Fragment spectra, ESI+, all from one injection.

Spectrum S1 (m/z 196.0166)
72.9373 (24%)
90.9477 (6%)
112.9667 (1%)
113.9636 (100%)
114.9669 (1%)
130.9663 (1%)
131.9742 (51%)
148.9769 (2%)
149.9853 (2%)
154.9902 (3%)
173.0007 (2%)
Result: Reads as inorganic or metal-containing ion. Elutes at 2.4 min.

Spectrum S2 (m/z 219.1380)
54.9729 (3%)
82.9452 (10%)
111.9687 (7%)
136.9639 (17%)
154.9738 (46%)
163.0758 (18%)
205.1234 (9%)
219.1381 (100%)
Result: Composition C14H19O2+; not identified further. A better scan would help confirm this. Elutes at 2.4 min.

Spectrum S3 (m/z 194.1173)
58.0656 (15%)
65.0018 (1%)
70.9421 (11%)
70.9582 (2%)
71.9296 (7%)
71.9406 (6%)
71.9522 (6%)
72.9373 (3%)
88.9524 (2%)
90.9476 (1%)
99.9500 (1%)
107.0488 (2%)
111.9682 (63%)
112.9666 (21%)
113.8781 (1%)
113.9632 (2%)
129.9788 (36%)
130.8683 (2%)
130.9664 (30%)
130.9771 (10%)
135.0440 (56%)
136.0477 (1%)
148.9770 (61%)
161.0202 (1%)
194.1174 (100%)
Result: Likely formula C11H16NO2 ([M]+, ion C11H16NO2+). Much of the strong signal is not assigned to this ion. Elutes at 2.4 min.

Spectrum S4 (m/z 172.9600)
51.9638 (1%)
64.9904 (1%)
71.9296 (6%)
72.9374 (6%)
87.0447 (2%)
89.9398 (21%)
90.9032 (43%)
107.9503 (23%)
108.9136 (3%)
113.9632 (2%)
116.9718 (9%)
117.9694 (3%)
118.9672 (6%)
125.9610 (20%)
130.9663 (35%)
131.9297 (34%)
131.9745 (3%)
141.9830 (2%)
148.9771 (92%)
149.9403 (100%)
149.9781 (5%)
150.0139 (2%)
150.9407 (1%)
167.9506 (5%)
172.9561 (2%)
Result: Reads as inorganic or metal-containing ion. Elutes at 2.4 min.

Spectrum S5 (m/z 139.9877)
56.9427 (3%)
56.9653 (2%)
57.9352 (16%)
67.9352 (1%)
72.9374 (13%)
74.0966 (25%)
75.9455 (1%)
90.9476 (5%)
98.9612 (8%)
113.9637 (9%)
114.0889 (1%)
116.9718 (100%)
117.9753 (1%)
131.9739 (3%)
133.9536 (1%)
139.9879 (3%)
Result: Reads as inorganic or metal-containing ion. Elutes at 2.4 min.

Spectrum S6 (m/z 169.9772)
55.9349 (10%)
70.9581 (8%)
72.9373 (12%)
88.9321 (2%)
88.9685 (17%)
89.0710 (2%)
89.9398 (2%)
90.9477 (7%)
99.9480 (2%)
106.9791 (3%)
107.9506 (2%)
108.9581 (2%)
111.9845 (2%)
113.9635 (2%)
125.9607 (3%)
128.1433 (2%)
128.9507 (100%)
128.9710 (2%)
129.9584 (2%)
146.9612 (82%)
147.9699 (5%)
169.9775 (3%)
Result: Reads as inorganic or metal-containing ion. Elutes at 2.4 min.

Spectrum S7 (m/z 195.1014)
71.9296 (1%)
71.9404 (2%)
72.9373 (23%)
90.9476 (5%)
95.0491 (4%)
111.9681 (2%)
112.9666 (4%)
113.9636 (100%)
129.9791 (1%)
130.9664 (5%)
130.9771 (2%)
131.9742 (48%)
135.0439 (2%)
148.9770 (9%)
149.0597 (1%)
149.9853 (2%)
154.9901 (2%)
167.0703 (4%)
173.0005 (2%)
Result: Best ion formula, uncertain: C11H15O3+. Much of the strong signal is not assigned to this ion. Elutes at 2.4 min.

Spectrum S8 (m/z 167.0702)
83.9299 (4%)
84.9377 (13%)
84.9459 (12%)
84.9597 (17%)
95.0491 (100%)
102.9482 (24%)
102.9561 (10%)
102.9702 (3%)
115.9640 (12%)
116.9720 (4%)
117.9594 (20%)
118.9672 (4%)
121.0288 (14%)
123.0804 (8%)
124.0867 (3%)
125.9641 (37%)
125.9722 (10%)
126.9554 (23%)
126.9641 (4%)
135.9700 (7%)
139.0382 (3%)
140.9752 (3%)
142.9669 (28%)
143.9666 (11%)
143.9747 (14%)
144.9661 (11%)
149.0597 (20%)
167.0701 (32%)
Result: [M+H]+ of C9H10O3; a weak lead is 4-ethoxybenzoic acid, CCOc1ccc(C(=O)O)cc1 or something close to it. Much of the strong signal is not assigned to this ion. Elutes at 2.5 min.

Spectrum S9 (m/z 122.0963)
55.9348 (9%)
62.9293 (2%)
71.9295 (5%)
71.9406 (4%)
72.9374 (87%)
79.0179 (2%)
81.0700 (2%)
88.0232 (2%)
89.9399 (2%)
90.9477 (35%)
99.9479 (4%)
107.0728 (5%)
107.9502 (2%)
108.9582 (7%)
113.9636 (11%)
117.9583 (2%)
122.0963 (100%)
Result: Best ion formula, uncertain: C8H12N+. Much of the strong signal is not assigned to this ion. Elutes at 2.5 min.

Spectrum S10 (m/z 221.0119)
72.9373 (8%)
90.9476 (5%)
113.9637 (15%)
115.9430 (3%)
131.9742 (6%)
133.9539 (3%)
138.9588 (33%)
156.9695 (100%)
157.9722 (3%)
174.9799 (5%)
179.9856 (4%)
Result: Reads as inorganic or metal-containing ion. Elutes at 2.5 min.

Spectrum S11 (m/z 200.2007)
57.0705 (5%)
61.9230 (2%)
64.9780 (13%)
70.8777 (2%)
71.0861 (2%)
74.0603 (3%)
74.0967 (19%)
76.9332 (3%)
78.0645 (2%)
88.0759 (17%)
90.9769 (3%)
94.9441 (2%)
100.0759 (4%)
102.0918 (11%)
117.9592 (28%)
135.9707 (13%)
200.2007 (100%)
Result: Likely formula C12H25NO ([M+H]+, ion C12H26NO+). Elutes at 2.5 min.

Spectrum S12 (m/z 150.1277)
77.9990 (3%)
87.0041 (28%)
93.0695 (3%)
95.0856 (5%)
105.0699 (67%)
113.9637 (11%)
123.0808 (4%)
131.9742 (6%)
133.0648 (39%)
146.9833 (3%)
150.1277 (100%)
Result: Best ion formula, uncertain: C10H16N+. Elutes at 2.5 min.

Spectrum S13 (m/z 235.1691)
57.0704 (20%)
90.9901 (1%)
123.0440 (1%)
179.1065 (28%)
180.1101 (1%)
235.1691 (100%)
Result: [M+H]+ of C15H22O2; a weak lead is 3,5-Ditert-butyl-4-hydroxybenzaldehyde, CC(C)(C)c1cc(C=O)cc(C(C)(C)C)c1O or something close to it. Elutes at 2.5 min.
Possible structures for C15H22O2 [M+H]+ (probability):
  3,5-Ditert-butyl-4-hydroxybenzaldehyde, CC(C)(C)c1cc(C=O)cc(C(C)(C)C)c1O 0.44
  3,5-Di-tert-butylsalicylaldehyde, CC(C)(C)c1cc(C=O)c(O)c(C(C)(C)C)c1 0.06
  something else 0.50
Annotated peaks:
  235.1691 precursor
  179.1065 C11H15O2+ (loss of C4H8)
  123.0440 C7H7O2+
  57.0704 C4H9+

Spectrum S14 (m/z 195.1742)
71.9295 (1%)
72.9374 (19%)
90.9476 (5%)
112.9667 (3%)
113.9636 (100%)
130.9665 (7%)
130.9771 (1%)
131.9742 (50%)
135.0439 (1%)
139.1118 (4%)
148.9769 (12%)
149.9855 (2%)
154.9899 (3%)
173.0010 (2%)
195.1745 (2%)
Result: Composition C13H23O+; not identified further. A better scan would help confirm this. Much of the strong signal is not assigned to this ion. Elutes at 2.5 min.

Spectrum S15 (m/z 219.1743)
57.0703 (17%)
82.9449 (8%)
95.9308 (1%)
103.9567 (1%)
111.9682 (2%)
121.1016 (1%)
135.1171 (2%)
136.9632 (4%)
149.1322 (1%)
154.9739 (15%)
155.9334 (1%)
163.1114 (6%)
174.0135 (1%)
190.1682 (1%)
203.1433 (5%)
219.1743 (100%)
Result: Likely formula C15H22O ([M+H]+, ion C15H23O+). Elutes at 2.6 min.
Possible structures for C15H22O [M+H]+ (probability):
  3,5-Di-tert-butylbenzaldehyde, CC(C)(C)c1cc(C=O)cc(C(C)(C)C)c1 0.22
  C=C1C=C(C(C)(C)C)C(=O)C(C(C)(C)C)=C1 0.10
  something else 0.68
Annotated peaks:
  219.1743 precursor
  203.1433 C14H19O+ (loss of CH4)
  163.1114 C11H15O+ (loss of C4H8)
  149.1322 C11H17+ (loss of C4H6O)
  135.1171 C10H15+ (loss of C5H8O)
  121.1016 C9H13+ (loss of C6H10O)
  57.0703 C4H9+

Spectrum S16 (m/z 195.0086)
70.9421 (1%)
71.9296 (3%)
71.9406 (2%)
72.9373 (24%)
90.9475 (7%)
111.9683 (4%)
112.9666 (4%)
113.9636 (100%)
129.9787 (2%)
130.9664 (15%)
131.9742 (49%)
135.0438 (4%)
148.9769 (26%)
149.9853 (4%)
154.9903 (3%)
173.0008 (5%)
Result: Reads as inorganic or metal-containing ion. Elutes at 2.6 min.

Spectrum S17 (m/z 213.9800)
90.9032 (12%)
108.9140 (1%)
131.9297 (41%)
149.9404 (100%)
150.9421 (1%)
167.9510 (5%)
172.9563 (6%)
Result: Reads as inorganic or metal-containing ion. Elutes at 2.7 min.

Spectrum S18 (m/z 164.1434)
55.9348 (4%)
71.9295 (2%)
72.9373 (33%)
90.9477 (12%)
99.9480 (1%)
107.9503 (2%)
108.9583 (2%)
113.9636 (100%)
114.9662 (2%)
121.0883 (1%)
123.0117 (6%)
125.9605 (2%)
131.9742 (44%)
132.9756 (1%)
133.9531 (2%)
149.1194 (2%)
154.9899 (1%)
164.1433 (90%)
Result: Reads as inorganic or metal-containing ion. Elutes at 2.7 min.

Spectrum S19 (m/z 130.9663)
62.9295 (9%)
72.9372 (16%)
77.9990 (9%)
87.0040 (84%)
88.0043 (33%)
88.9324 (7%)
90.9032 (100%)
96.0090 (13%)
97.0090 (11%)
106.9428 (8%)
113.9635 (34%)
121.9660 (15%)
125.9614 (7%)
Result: Reads as inorganic or metal-containing ion. Elutes at 2.7 min.

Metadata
MS platform: Q Exactive
Sample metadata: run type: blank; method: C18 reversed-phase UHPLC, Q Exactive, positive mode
Study: SEED - Rat Cecum
